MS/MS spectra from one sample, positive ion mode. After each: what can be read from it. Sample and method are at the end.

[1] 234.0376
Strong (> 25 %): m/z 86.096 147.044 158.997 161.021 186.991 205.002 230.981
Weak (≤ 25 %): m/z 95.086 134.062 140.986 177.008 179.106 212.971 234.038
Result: Ion formula C9H9NNaO5+; adduct and structure open. This ion alone may not settle the call. Some main peaks are unassigned, so the spectrum may be mixed. RT = 41 s

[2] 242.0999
Strong (> 25 %): m/z 242.100 [precursor]
Weak (≤ 25 %): m/z 81.071 [C6H9+] 84.045 [C4H6NO+] 86.097 [C5H12N+] 112.037 [C3H7NNaO2+] 139.040 153.053 [C6H10NaO3+ loss of C3H7NO2] 169.051 171.066 175.029 203.055 219.021 224.090 [C9H15NNaO4+ loss of H2O] 225.161
Result: [M+Na]+ of C9H17NO5, probably pantothenic acid, CC(C)(CO)C(O)C(=O)NCCC(=O)O. RT = 35 s.
Possible structures for C9H17NO5 [M+Na]+ (probability): pantothenic acid, CC(C)(CO)C(O)C(=O)NCCC(=O)O, p=0.80; not listed, p=0.20

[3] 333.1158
Strong (> 25 %): m/z 171.063 [C6H12NaO4+]
Weak (≤ 25 %): m/z 85.028 [C4H5O2+] 86.097 111.045 130.982 138.055 139.039 [C7H7O3+] 153.055 [C8H9O3+] 155.034 [C7H7O4+] 171.043 172.066 333.115 [precursor]
Result: C12H22NaO9+; most likely C12H22O9 as [M+Na]+. No structure assigned. RT = 39 s

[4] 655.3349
Strong (> 25 %): m/z 655.335 [precursor]
Weak (≤ 25 %): m/z 84.082 [C5H10N+] 91.049 98.097 [C6H12N+] 112.112 [C7H14N+] 129.140 155.120 198.161 212.179 237.092 [C16H13O2+] 251.073 265.089 [C20H11N+•] 493.289 638.314
Result: C34H47N4O9+; most likely C34H46N4O9 as [M+H]+. No structure assigned. This scan alone may not settle the call. RT = 34 s

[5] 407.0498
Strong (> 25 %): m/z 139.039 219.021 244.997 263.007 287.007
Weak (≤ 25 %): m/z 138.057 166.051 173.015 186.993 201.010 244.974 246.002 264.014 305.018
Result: Losses from the precursor: C6H10O5 to 244.997. Low-mass fragments fit 139.039 C7H7O3+. Candidate ion formulas, none certain: C12H15N4O10S+ (score 0.11, explains 100%). RT = 40 s

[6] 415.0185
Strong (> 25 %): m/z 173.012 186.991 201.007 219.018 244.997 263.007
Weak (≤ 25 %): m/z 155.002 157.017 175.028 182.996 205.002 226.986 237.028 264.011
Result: Reads as metal adduct ion. RT = 40 s

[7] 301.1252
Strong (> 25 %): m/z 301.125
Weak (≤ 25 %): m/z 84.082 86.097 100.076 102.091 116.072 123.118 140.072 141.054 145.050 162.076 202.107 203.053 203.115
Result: Low-mass fragments fit 102.091 C5H12NO+, 100.076 C5H10NO+, 86.097 C5H12N+. RT = 35 s

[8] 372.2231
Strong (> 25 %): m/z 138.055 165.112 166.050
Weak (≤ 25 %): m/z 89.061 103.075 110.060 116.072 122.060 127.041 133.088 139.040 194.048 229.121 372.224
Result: Low-mass fragments fit 138.055 C7H8NO2+, 110.060 C6H8NO+, 103.075 C5H11O2+. RT = 36 s

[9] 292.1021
Strong (> 25 %): m/z 84.081 85.029 [C4H5O2+] 113.023 [C5H5O3+]
Weak (≤ 25 %): m/z 81.034 91.039 95.013 [C5H3O2+] 97.028 [C5H5O2+] 109.029 [C6H5O2+] 127.039 [C6H7O3+] 129.091 145.050 [C6H9O4+] 180.087 [C6H14NO5+] 239.055 [C11H11O6+ loss of 2 H2O + NH3] 248.149
Result: Ion formula probably C11H18NO8+. RT = 33 s

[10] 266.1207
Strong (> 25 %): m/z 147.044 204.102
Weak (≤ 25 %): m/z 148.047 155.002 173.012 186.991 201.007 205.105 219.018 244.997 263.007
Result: Candidate ion formulas, none certain: C14H20NO2S+ (score 0.50, explains 48%). The first would be C14H19NO2S as [M+H]+. Under C14H20NO2S+: peaks explained: 204.102 C12H14NO2+, 147.044 C9H7O2+. RT = 39 s

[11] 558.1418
Strong (> 25 %): m/z 203.052 [C6H12NaO6+] 213.041 [C9H9O6+] 231.048 [C7H12NaO7+] 393.100 [C13H22NaO12+] 396.091 [C15H19NNaO10+] 558.144 [precursor]
Weak (≤ 25 %): m/z 128.072 185.045 [C8H9O5+] 232.053 276.079 365.106 378.084 394.107 479.442
Result: C21H29NNaO15+; most likely C21H29NO15 as [M+Na]+. No structure assigned. RT = 35 s

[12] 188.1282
Strong (> 25 %): m/z 109.101 [C8H13+ loss of CH5NO3] 139.003 152.107 [C9H14NO+ loss of 2 H2O] 170.118 [C9H16NO2+ loss of H2O] 188.128 [precursor]
Weak (≤ 25 %): m/z 84.045 [C4H6NO+] 86.060 [C4H8NO+] 97.065 [C6H9O+ loss of C3H9NO2] 107.086 [C8H11+ loss of CH7NO3] 111.008 121.028 134.096 [C9H12N+ loss of 3 H2O] 157.013 172.097 [C8H14NO3+ loss of CH4]
Result: Ion formula probably C9H18NO3+. RT = 31 s

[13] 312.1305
Strong (> 25 %): m/z 84.960 85.029 [C4H5O2+] 105.018 [C3H5O4+] 115.076 [C6H11O2+] 117.091 [C6H13O2+] 127.039 [C6H7O3+] 135.102 [C6H15O3+] 150.055 [C8H8NO2+] 151.037 180.088
Weak (≤ 25 %): m/z 97.029 [C5H5O2+] 113.061 145.052 185.042
Result: Ion formula C11H22NO9+; adduct and structure open. RT = 36 s

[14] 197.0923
Strong (> 25 %): m/z 140.071 [C7H10NO2+ loss of C2H3NO]
Weak (≤ 25 %): m/z 85.029 [C4H5O2+] 95.050 122.062 123.044 [C7H7O2+ loss of C2H6N2O] 141.074 150.055 [C8H8NO2+ loss of CH5NO] 151.039 [C8H7O3+ loss of CH6N2] 155.058 162.057 170.081 [C8H12NO3+ loss of HCN] 178.050 179.056 186.992
Result: Ion formula C9H13N2O3+; adduct and structure open. This scan alone may not settle the call. RT = 30 s

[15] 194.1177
Strong (> 25 %): m/z 135.044 [C8H7O2+ loss of C3H9N] 150.055 [C8H8NO2+ loss of C3H8] 166.050 178.050 194.118 [precursor]
Weak (≤ 25 %): m/z 89.060 95.049 [C6H7O+ loss of C5H9NO] 110.060 [C6H8NO+ loss of C5H8O] 122.060 [C7H8NO+ loss of C4H8O] 123.044 [C7H7O2+ loss of C4H9N] 136.048 136.076 [C8H10NO+ loss of C3H6O] 138.055 [C7H8NO2+ loss of C4H8] 153.055
Result: Ion formula probably C11H16NO2+. RT = 36 s

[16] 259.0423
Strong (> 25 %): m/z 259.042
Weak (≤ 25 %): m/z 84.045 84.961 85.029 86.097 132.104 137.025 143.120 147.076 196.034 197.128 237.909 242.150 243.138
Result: Low-mass fragments fit 84.045 C4H6NO+. Commonly read as 84.045 (glutamate or glutamine fragment), though other structures fit. RT = 37 s

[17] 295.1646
Strong (> 25 %): m/z 86.097 [C5H12N+] 295.165 [precursor]
Weak (≤ 25 %): m/z 87.100 107.049 158.997 162.091 [C10H12NO+] 185.042 186.992 190.086 [C11H12NO2+] 205.002 208.097 230.981 248.992 249.159
Result: Tentatively H-Leu-Tyr-OH, CC(C)CC(N)C(=O)NC(Cc1ccc(O)cc1)C(=O)O or a related isomer (C15H22N2O4, [M+H]+). This scan alone may not settle the call. RT = 40 s.
Possible structures for C15H22N2O4 [M+H]+ (probability): H-Leu-Tyr-OH, CC(C)CC(N)C(=O)NC(Cc1ccc(O)cc1)C(=O)O, p=0.13; Ile-Tyr, CCC(C)C(N)C(=O)NC(Cc1ccc(O)cc1)C(=O)O, p=0.09; not listed, p=0.78

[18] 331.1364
Strong (> 25 %): m/z 169.047 [C6H10NaO4+] 331.135 [precursor]
Weak (≤ 25 %): m/z 85.029 [C4H5O2+] 86.097 151.039 [C8H7O3+] 152.036 157.134 170.051 170.084 171.063 [C6H12NaO4+] 185.042 [C6H10NaO5+] 229.005 308.905 313.131
Result: Ion formula probably C13H24NaO8+. RT = 33 s

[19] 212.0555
Strong (> 25 %): m/z 110.060 [C6H8NO+] 111.044 [C6H7O2+] 138.055 [C7H8NO2+ loss of C2H2O3] 139.039 [C7H7O3+ loss of C2H3NO2] 166.050 [C8H8NO3+ loss of CH2O2]
Weak (≤ 25 %): m/z 140.042 158.996 186.991 205.002
Result: [M+H]+ of C9H9NO5, probably DIMBOA, COc1ccc2c(c1)OC(O)C(=O)N2O. RT = 39 s.
Possible structures for C9H9NO5 [M+H]+ (probability): DIMBOA, COc1ccc2c(c1)OC(O)C(=O)N2O, p=0.74; 2,5-dihydroxy-7-methoxy-4H-1,4-benzoxazin-3-one, COc1cc(O)c2c(c1)OC(O)C(=O)N2, p=0.03; not listed, p=0.23

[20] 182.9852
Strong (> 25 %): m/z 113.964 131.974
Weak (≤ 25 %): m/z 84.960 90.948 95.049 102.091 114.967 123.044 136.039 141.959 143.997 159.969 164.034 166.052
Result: Reads as inorganic or metal-containing ion. RT = 35 s

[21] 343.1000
Strong (> 25 %): m/z 181.047 [C7H10NaO4+] 343.100 [precursor]
Weak (≤ 25 %): m/z 116.071 165.112 180.063 182.051 185.042 [C6H10NaO5+]
Result: Ion formula probably C13H20NaO9+. RT = 32 s

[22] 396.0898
Strong (> 25 %): m/z 231.048 [C7H12NaO7+] 396.090 [precursor]
Weak (≤ 25 %): m/z 120.082 147.046 160.039 [C9H6NO2+] 185.042 [C6H10NaO5+] 231.027 [C10H8NaO5+] 232.051 234.990 268.082 275.992 277.004
Result: Ion formula probably C15H19NNaO10+. RT = 32 s.
Possible structures for C15H19NO10 [M+Na]+ (probability): DIMBOA + O-Hex, COc1ccc2c(c1)OC(OC1OC(CO)C(O)C(O)C1O)C(=O)N2O, p=0.34; not listed, p=0.66

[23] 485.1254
Strong (> 25 %): m/z 347.095 [C12H20NaO10+] 485.127 [precursor]
Weak (≤ 25 %): m/z 85.029 123.842 143.033 202.050 203.054 219.019 245.117 [C15H17O3+] 322.094 348.104 455.862
Result: Ion formula probably C19H26NaO13+. This ion alone may not settle the call. RT = 38 s

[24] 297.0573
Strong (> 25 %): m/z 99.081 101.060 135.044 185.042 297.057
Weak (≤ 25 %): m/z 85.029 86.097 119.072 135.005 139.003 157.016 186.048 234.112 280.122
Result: Losses from the precursor: C6H10O5 to 135.005. Low-mass fragments fit 101.060 C5H9O2+, 99.081 C6H11O+, 86.097 C5H12N+, 85.029 C4H5O2+. Candidate ion formulas, none certain: C9H17N2O5S2+ (score 0.15, explains 61%). RT = 38 s

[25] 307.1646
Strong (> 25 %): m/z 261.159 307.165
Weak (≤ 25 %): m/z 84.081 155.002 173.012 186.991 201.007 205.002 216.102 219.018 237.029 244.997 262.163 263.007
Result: Likely calcium adduct ion: CaC10H27N4O4+. RT = 40 s

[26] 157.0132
Strong (> 25 %): m/z 111.008 [C5H3O3+ loss of CH2O2] 139.003
Weak (≤ 25 %): m/z 112.011 125.002 129.018 [C5H5O4+ loss of CO] 140.006 157.013 [precursor]
Result: Tentatively Aconitic acid, O=C(O)C=C(CC(=O)O)C(=O)O or a related isomer (C6H6O6, [M+H-H2O]+). RT = 40 s.
Possible structures (probability): Citric acid, O=C(O)CC(O)(CC(=O)O)C(=O)O as [M+H-2H2O]+, p=0.30; Aconitic acid, O=C(O)C=C(CC(=O)O)C(=O)O as [M+H-H2O]+, p=0.19; 3,4-dihydroxyhexa-2,4-dienedioic acid, O=C(O)C=C(O)C(O)=CC(=O)O as [M+H-H2O]+, p=0.03; not listed, p=0.48

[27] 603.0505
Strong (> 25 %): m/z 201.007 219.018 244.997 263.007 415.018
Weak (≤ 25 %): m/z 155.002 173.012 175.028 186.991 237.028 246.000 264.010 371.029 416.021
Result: Candidate ion formulas, none certain: C24H21NaO15P+ (score 0.11, explains 100%); C19H25O18P2+ (score 0.09, explains 100%). RT = 40 s

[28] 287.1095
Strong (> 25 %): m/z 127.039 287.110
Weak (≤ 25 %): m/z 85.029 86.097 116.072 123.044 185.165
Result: Low-mass fragments fit 123.044 C7H7O2+, 86.097 C5H12N+, 85.029 C4H5O2+. RT = 33 s

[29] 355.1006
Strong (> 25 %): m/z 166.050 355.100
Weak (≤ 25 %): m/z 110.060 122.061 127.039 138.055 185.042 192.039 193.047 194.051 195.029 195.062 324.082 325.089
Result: Ion formula C14H20NaO9+; adduct and structure open. RT = 35 s

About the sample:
Organism: Zea mays
MS platform: Q-Exactive
Preparation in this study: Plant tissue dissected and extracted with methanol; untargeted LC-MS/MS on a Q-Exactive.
Extract: methanol
Treatment: untreated control
Material: corn plant tissue
Study: Corn-Bacillus Interaction V
Repository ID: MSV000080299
